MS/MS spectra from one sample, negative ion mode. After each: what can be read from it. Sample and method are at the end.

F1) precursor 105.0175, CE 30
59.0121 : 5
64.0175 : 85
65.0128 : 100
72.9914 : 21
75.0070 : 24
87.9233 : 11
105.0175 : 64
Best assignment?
Mass differences fit CH2O to 75.0070, CH4O to 72.9914. No confident formula. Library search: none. It comes off at 583 s.

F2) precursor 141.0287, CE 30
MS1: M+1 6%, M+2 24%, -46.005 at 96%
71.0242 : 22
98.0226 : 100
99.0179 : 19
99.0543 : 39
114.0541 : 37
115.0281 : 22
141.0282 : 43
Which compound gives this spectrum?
Mass differences fit C2H2O to 99.0179, HNCO to 98.0226. No confident formula. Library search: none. It comes off at 554 s.

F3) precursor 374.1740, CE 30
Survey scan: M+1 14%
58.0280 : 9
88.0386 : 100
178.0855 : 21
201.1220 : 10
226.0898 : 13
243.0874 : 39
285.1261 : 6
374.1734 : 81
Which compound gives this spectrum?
C16H28N3O5S-; most likely C16H29N3O5S as [M-H]-. No structure assigned. It comes off at 546 s.

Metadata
Species: Homo sapiens
Sample metadata: genotype: wild type (negative control shRNA); strain: RKO; material: colorectal cancer cells; treatment: nicotinamide 10 mM for 6 h, then pyruvate deprivation; time: 72 h pyruvate deprivation; method: negative mode, HSS T3 reversed phase
Data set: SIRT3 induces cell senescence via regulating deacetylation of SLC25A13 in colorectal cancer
